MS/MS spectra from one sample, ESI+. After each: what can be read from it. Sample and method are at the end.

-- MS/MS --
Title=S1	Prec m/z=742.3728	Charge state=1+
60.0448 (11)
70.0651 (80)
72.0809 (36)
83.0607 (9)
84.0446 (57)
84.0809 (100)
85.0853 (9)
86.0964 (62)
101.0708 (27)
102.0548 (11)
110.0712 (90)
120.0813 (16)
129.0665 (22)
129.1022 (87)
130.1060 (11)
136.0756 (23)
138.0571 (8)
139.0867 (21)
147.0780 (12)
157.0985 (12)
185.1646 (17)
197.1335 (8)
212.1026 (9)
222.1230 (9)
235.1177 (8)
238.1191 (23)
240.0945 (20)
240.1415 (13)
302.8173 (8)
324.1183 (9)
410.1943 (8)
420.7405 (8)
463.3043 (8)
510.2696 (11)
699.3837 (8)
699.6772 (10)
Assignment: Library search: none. No confident formula. Small ions: 139.0867 C7H11N2O+, 136.0756 C8H10NO+, 129.1022 C6H13N2O+, 129.0665 C5H9N2O2+, 120.0813 C8H10N+, 110.0712 C5H8N3+, 102.0548 C4H8NO2+, 101.0708 C4H9N2O+, 86.0964 C5H12N+, 84.0809 C5H10N+, 84.0446 C4H6NO+, 83.0607 C4H7N2+, 72.0809 C4H10N+, 70.0651 C4H8N+, 60.0448 C2H6NO+. The spectrum may be mixed. Eluted at 394 s. Collision energy 32.

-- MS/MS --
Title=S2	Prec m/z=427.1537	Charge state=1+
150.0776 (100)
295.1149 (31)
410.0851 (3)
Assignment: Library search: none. Ranked ion formulas (unconfirmed): C18H22F3N6OS+ (92% of fragment height). If right, neutral C18H21F3N6OS, [M+H]+. Small ions: 150.0776 C6H8N5+. Eluted at 396 s. Collision energy 32.

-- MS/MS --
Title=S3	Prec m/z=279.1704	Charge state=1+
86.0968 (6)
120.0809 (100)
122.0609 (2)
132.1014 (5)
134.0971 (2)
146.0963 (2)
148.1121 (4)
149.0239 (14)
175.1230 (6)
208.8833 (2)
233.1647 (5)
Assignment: [M+H]+ of C15H22N2O3; a weak lead is Phenylalanylisoleucine, CCC(C)C(NC(=O)C(N)Cc1ccccc1)C(=O)O or something close to it. Likely class: Carboxylic acids and derivatives. Eluted at 396 s. Collision energy 32.
Peak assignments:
m/z 233.1647 C14H21N2O+ (loss of CH2O2)
m/z 175.1230 C11H15N2+
m/z 149.0239 C8H5O3+
m/z 148.1121 C10H14N+
m/z 132.1014 C6H14NO2+
m/z 120.0809 C8H10N+
m/z 86.0968 C5H12N+

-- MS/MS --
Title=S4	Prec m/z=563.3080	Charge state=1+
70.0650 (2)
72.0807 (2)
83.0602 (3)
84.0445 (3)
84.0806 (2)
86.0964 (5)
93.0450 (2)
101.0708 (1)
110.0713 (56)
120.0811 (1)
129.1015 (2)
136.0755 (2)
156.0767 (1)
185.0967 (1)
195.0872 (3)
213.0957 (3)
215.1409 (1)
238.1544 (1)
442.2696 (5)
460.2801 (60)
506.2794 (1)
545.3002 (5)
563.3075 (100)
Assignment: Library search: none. Ranked ion formulas (unconfirmed): C28H43N4O8+ (86% of fragment height). Small ions: 110.0713 C5H8N3+, 86.0964 C5H12N+. Eluted at 398 s. Collision energy 32.

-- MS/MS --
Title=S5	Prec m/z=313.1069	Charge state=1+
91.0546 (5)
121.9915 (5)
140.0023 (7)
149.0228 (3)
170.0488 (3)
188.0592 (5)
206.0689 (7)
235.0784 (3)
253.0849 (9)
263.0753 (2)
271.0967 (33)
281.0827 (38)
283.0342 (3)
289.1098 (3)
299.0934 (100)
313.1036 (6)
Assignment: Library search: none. No confident formula. Losses from the precursor: C2H2O to 271.0967. Small ions: 91.0546 C7H7+. Eluted at 399 s. Collision energy 32.

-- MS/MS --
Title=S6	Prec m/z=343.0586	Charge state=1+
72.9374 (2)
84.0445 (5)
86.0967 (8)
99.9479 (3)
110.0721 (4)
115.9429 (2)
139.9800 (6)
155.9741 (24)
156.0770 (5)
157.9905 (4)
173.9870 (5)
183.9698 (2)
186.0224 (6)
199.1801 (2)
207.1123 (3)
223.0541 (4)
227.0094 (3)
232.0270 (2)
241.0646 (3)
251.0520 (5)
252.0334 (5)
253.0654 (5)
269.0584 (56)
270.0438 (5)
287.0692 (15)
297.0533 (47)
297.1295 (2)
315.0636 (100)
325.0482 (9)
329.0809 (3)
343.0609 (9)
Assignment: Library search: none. No confident formula. Losses from the precursor: CO to 315.0636, CH2O2 to 297.0533, C2H2O3 to 269.0584. Small ions: 86.0967 C5H12N+. Eluted at 399 s. Collision energy 32.

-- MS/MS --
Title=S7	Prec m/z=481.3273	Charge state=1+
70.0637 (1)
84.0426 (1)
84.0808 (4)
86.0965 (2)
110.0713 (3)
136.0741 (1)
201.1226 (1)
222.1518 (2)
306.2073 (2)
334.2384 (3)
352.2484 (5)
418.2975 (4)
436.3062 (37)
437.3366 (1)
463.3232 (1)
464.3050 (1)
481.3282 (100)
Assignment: Tentative composition C26H45N2O6+. The spectrum may be mixed. Eluted at 401 s. Collision energy 32.
Peak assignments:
m/z 481.3282 C26H45N2O6+ (precursor)
m/z 436.3062 C25H42NO5+ (loss of CH3NO)
m/z 352.2484 C20H34NO4+
m/z 334.2384 C20H32NO3+
m/z 306.2073 C18H28NO3+
m/z 86.0965 C5H12N+
m/z 84.0808 C5H10N+

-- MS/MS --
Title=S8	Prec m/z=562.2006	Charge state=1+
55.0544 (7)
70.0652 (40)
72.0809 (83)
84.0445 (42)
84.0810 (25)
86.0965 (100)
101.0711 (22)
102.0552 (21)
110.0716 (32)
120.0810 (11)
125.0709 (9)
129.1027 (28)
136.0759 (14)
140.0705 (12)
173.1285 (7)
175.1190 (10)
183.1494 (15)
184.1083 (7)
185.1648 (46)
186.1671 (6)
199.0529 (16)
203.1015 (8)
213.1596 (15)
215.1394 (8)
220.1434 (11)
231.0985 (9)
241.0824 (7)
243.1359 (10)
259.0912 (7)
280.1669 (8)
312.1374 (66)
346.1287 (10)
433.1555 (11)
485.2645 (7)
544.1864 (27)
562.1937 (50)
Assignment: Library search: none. Ranked ion formulas (unconfirmed): C33H29ClN5O2+ (92% of fragment height). Small ions: 173.1285 C8H17N2O2+, 140.0705 C7H10NO2+, 136.0759 C8H10NO+, 129.1027 C6H13N2O+, 125.0709 C6H9N2O+, 120.0810 C8H10N+, 110.0716 C5H8N3+, 102.0552 C4H8NO2+, 101.0711 C4H9N2O+, 86.0965 C5H12N+, 84.0810 C5H10N+, 84.0445 C4H6NO+, 72.0809 C4H10N+, 70.0652 C4H8N+, 55.0544 C4H7+. The spectrum may be mixed. Eluted at 402 s. Collision energy 32.

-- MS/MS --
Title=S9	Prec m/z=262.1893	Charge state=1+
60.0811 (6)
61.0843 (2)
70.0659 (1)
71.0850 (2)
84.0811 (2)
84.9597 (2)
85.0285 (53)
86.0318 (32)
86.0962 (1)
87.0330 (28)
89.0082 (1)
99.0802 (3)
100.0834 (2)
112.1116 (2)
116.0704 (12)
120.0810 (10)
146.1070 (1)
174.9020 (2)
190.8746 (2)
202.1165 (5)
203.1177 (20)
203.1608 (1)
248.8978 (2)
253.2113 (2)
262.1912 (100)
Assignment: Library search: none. No confident formula. Small ions: 99.0802 C6H11O+, 60.0811 C3H10N+. Eluted at 402 s. Collision energy 32.

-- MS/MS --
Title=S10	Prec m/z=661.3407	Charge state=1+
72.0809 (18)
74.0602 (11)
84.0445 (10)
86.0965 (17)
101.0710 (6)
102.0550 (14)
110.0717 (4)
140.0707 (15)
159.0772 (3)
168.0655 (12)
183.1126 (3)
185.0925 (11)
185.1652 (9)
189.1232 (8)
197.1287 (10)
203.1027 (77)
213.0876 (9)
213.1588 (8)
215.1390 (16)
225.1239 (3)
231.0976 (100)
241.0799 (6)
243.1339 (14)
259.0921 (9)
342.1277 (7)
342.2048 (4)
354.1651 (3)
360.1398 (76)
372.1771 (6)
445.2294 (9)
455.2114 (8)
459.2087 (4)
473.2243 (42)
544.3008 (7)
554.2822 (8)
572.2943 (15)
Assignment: [M+H]+ of C28H48N6O12; a weak lead is CCC(C)C(NC(=O)C(CCC(=O)O)NC(=O)C(CCC(=O)O)NC(=O)C(NC(=O)C(N)C(C)C)C(C)O)C(=O)NC(C)C(=O)O or something close to it. Likely class: Carboxylic acids and derivatives. Eluted at 404 s. Collision energy 32.
Possible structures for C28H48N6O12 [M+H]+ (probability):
CC(C)CC(NC(=O)C(CCC(=O)O)NC(=O)C(CCC(=O)O)NC(=O)C(N)C(C)O)C(=O)NC(C(=O)NC(C)C(=O)O)C(C)C (in silico), p=0.04
CCC(C)C(NC(=O)C(CCC(=O)O)NC(=O)C(CCC(=O)O)NC(=O)C(NC(=O)C(N)C(C)C)C(C)O)C(=O)NC(C)C(=O)O, p=0.04
CCC(C)C(NC(=O)C(CCC(=O)O)NC(=O)C(CCC(=O)O)NC(=O)C(N)C(C)O)C(=O)NC(C(=O)NC(C)C(=O)O)C(C)C (in silico), p=0.03
other, p=0.89
Peak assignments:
m/z 572.2943 C25H42N5O10+ (loss of C3H7NO2)
m/z 554.2822 C25H40N5O9+
m/z 473.2243 C20H33N4O9+
m/z 459.2087 C19H31N4O9+
m/z 372.1771 C16H26N3O7+
m/z 259.0921 C10H15N2O6+
m/z 243.1339 C11H19N2O4+
m/z 231.0976 C9H15N2O5+
m/z 215.1390 C10H19N2O3+
m/z 203.1027 C8H15N2O4+
m/z 197.1287 C10H17N2O2+
m/z 189.1232 C8H17N2O3+
m/z 185.1652 C10H21N2O+
m/z 185.0925 C8H13N2O3+
m/z 168.0655 C8H10NO3+
m/z 140.0707 C7H10NO2+
m/z 102.0550 C4H8NO2+
m/z 101.0710 C4H9N2O+
m/z 86.0965 C5H12N+
m/z 84.0445 C4H6NO+
m/z 74.0602 C3H8NO+
m/z 72.0809 C4H10N+

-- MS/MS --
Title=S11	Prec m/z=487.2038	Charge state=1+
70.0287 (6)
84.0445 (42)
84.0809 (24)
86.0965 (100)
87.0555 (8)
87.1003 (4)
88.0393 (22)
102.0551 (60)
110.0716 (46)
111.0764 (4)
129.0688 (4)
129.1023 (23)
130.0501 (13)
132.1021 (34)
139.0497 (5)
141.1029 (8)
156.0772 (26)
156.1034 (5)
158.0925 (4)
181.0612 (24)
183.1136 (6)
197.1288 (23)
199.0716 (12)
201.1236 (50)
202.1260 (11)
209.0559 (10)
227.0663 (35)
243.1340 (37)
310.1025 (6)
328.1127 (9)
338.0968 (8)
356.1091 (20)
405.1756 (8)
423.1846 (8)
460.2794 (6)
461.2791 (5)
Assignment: Likely formula C20H30N4O10 ([M+H]+, ion C20H31N4O10+). Eluted at 404 s. Collision energy 32.
Peak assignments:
m/z 405.1756 C18H29O10+ (loss of C2H2N4)
m/z 356.1091 C14H18N3O8+
m/z 310.1025 C13H16N3O6+
m/z 243.1340 C11H19N2O4+
m/z 227.0663 C9H11N2O5+
m/z 209.0559 C9H9N2O4+
m/z 201.1236 C9H17N2O3+
m/z 199.0716 C8H11N2O4+
m/z 197.1288 C10H17N2O2+
m/z 183.1136 C9H15N2O2+
m/z 181.0612 C8H9N2O3+
m/z 158.0925 C6H12N3O2+
m/z 156.0772 C6H10N3O2+
m/z 141.1029 C7H13N2O+
m/z 139.0497 C6H7N2O2+
m/z 132.1021 C6H14NO2+
m/z 130.0501 C5H8NO3+
m/z 129.1023 C6H13N2O+
m/z 110.0716 C5H8N3+
m/z 102.0551 C4H8NO2+
m/z 88.0393 C3H6NO2+
m/z 87.0555 C3H7N2O+
m/z 86.0965 C5H12N+
m/z 84.0809 C5H10N+
m/z 84.0445 C4H6NO+
m/z 70.0287 C3H4NO+

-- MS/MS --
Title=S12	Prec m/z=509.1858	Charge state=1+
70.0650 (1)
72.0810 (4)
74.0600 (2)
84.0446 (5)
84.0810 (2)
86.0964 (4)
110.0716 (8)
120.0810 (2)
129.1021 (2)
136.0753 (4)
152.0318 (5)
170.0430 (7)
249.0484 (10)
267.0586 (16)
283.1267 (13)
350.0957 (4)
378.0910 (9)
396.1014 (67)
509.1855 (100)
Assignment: Likely formula C20H30N4O10 ([M+Na]+, ion C20H30N4NaO10+). Another ion of the same compound would help confirm this. Eluted at 404 s. Collision energy 32.
Peak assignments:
m/z 509.1855 C20H30N4NaO10+ (precursor)
m/z 396.1014 C14H19N3NaO9+
m/z 378.0910 C14H17N3NaO8+
m/z 350.0957 C13H17N3NaO7+
m/z 283.1267 C11H20N2NaO5+
m/z 267.0586 C9H12N2NaO6+
m/z 249.0484 C9H10N2NaO5+
m/z 170.0430 C5H9NNaO4+
m/z 152.0318 C5H7NNaO3+
m/z 136.0753 C8H10NO+
m/z 110.0716 C5H8N3+
m/z 86.0964 C5H12N+
m/z 84.0446 C4H6NO+
m/z 72.0810 C4H10N+

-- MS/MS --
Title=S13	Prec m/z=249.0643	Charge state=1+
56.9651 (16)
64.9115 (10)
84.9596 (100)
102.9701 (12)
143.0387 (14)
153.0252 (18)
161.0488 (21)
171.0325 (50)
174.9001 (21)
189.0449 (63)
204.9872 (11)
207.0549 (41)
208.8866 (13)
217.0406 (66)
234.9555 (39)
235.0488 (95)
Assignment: Probably not a sample metabolite as such: calcium adduct ion, CaC8H17O6+. Eluted at 405 s. Collision energy 32.

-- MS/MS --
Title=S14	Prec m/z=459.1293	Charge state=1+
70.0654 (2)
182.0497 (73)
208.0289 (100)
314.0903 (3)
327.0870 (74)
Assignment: Likely CSc1nc(NC(=O)NC(C(=O)O)C(C)O)c2ncn(C3OC(CO)C(O)C3O)c2n1 (C16H22N6O8S, [M+H]+). Likely class: Purine nucleosides. Eluted at 405 s. Collision energy 32.
Possible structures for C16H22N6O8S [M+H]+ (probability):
CSc1nc(NC(=O)NC(C(=O)O)C(C)O)c2ncn(C3OC(CO)C(O)C3O)c2n1, p=0.74
other, p=0.26
Peak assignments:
m/z 327.0870 C11H15N6O4S+
m/z 208.0289 C7H6N5OS+
m/z 182.0497 C6H8N5S+

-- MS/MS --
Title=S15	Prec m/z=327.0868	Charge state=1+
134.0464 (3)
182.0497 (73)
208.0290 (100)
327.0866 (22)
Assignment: [M+H]+ of C11H14N6O4S; best candidate, uncertain: CSc1nc(NC(=O)NC(C(=O)O)C(C)O)c2[nH]cnc2n1. Eluted at 405 s. Collision energy 32.
Possible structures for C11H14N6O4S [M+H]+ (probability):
CSc1nc(NC(=O)NC(C(=O)O)C(C)O)c2[nH]cnc2n1, p=0.56
other, p=0.44
Peak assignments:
m/z 327.0866 C11H15N6O4S+ (precursor)
m/z 208.0290 C7H6N5OS+
m/z 182.0497 C6H8N5S+

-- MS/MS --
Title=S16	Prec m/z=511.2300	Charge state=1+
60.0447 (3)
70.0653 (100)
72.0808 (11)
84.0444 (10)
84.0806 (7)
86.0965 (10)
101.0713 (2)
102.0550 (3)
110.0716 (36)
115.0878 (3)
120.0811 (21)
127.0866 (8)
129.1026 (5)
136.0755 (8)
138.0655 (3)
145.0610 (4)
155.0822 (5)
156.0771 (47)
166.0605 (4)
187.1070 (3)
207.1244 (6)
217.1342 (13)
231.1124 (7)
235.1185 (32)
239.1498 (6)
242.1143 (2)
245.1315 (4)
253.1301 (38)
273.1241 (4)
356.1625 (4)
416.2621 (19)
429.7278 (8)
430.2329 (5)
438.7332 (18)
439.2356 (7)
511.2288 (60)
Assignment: Likely formula C25H30N6O6 ([M+H]+, ion C25H31N6O6+). The spectrum may be mixed. Eluted at 405 s. Collision energy 32.
Peak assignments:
m/z 511.2288 C25H31N6O6+ (precursor)
m/z 439.2356 C24H31N4O4+ (loss of CN2O2)
m/z 253.1301 C11H17N4O3+
m/z 231.1124 C13H15N2O2+
m/z 217.1342 C13H17N2O+
m/z 207.1244 C10H15N4O+
m/z 166.0605 C7H8N3O2+
m/z 156.0771 C6H10N3O2+
m/z 155.0822 C7H11N2O2+
m/z 136.0755 C8H10NO+
m/z 129.1026 C6H13N2O+
m/z 127.0866 C6H11N2O+
m/z 120.0811 C8H10N+
m/z 110.0716 C5H8N3+
m/z 86.0965 C5H12N+
m/z 84.0806 C5H10N+
m/z 84.0444 C4H6NO+
m/z 72.0808 C4H10N+
m/z 70.0653 C4H8N+

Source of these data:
Organism: Homo sapiens
Instrument: Thermo Q Exactive HF-X Orbitrap
Material: seminal plasma
Clinical group: low semen quality
Birth outcome: Live birth
Sample metadata: chromatography: Reversed phase; Acquity UPLC HSS T3 C18 (100 x 2.1mm, 1.8um); seminal quality: LSQ
Study: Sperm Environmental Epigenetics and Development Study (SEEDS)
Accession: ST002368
